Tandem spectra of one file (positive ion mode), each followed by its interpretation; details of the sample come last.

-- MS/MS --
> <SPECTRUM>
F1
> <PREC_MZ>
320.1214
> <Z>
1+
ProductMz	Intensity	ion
102.093	0.03	C5H12NO+
129.054	0.02	C6H9O3+ (C7H10N3NaO2 lost)
188.079	0.02	C8H11N3NaO+ (C5H8O4 lost)
193.139	0.02
205.137	0.03
214.058	0.02	C9H9N3NaO2+ (C4H10O3 lost)
232.069	0.04	C9H11N3NaO3+ (C4H8O2 lost)
260.115	0.02
303.096	0.05	C13H16N2NaO5+ (NH3 lost)
320.121	1.00	C13H19N3NaO5+ precursor
Assignment: C13H19N3NaO5+; most likely C13H19N3O5 as [M+Na]+. No structure assigned. Class: Benzene and substituted derivatives. Observed at 2.1 min.

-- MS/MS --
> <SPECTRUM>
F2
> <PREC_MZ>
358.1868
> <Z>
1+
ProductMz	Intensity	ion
122.084	0.14
123.092	1.00	C7H11N2+
149.071	0.42	C8H9N2O+
149.107	0.14	C9H13N2+
166.097	0.26	C8H12N3O+ (C10H12N2O2 lost)
167.118	0.91	C9H15N2O+ (C9H9N3O2 lost)
175.089	0.09
193.097	0.16	C10H13N2O2+ (C8H11N3O lost)
314.161	0.19	C16H20N5O2+ (C2H4O lost)
358.187	0.14	C18H24N5O3+ precursor
Assignment: C18H24N5O3+; most likely C18H23N5O3 as [M+H]+. No structure assigned. Observed at 2.1 min.

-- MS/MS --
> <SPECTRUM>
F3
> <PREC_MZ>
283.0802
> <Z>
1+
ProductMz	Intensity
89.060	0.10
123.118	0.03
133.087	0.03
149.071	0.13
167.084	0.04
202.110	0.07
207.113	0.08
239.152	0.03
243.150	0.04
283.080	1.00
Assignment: Ion formula probably C12H12N4NaO3+. Another ion of the same compound would help confirm this. Observed at 2.2 min.

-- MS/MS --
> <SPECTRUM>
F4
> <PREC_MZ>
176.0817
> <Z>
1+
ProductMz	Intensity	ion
118.053	0.12
119.049	0.23	C8H7O+ (CH3N3 lost)
128.951	0.15
133.076	1.00
134.080	0.09
146.963	0.14
149.071	0.20	C8H9N2O+ (HCN lost)
159.055	0.20	C9H7N2O+ (NH3 lost)
172.952	0.14
176.082	0.53	C9H10N3O+ precursor
Assignment: Ion formula probably C9H10N3O+. Observed at 2.2 min.

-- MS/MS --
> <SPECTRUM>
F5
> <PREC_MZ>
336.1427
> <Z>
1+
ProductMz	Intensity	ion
88.077	0.01
145.075	0.01	C9H9N2+ (C7H10N3NaO2 lost)
188.080	0.02	C8H11N3NaO+ (C8H8N2O lost)
214.058	0.14	C9H9N3NaO2+ (C7H10N2 lost)
215.065	0.01
319.116	0.04	C16H16N4NaO2+ (NH3 lost)
336.143	1.00	C16H19N5NaO2+ precursor
Assignment: C16H19N5NaO2+; most likely C16H19N5O2 as [M+Na]+. No structure assigned. Observed at 2.2 min.

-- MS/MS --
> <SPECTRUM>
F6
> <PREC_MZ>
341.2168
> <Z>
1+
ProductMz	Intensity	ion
89.060	0.92	C4H9O2+
103.076	1.00	C5H11O2+
104.079	0.06
133.086	0.46
143.094	0.07
147.102	0.23	C7H15O3+ (C8H18O5 lost)
149.071	0.21
175.086	0.08
177.112	0.07	C8H17O4+ (C7H16O4 lost)
193.097	0.15
Assignment: [M+H]+ of C15H32O8; a weak lead is COCCOCCOCCOCCOCCOCCOCCO or something close to it. Class: Organooxygen compounds. Observed at 2.2 min.
Structure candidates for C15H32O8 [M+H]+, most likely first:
  COCCOCCOCCOCCOCCOCCOCCO (0.40)
  something else (0.60)

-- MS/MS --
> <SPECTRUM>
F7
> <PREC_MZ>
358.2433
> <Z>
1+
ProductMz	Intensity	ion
89.060	0.76	C4H9O2+
103.076	1.00	C5H11O2+ from *CCOCCOC
104.079	0.06
133.086	0.53
134.089	0.04
147.101	0.40	C7H15O3+ from *CCOCCOCCOC
167.118	0.08
177.112	0.14	C8H17O4+ (C7H19NO4 lost)
341.217	0.32	C15H33O8+ (NH3 lost)
342.220	0.07
Assignment: [M+NH4]+ of C15H32O8, probably COCCOCCOCCOCCOCCOCCOCCO. Observed at 2.2 min.
Structure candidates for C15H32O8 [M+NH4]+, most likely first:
  COCCOCCOCCOCCOCCOCCOCCO (0.76)
  something else (0.24)

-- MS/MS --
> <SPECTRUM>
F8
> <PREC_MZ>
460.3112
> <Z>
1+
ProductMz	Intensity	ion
87.045	0.21	C4H7O2+
89.060	0.96	C4H9O2+
103.040	0.31	C4H7O3+
133.086	1.00
147.067	0.06
177.115	0.25
221.142	0.06
415.254	0.36	C18H39O10+ (C2H7N lost)
416.262	0.08
460.313	0.12	C20H46NO10+ precursor
Assignment: Ion formula probably C20H46NO10+. Class: Organooxygen compounds. Observed at 2.2 min.

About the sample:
Organism: Homo sapiens
Mass spectrometer: Q Exactive
Study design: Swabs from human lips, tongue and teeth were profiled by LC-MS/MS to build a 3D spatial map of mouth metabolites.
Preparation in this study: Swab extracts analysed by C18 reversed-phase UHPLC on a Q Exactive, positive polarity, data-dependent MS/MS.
Method: C18 RP-UHPLC, Q Exactive, positive mode
Material: mouth swab
Dataset: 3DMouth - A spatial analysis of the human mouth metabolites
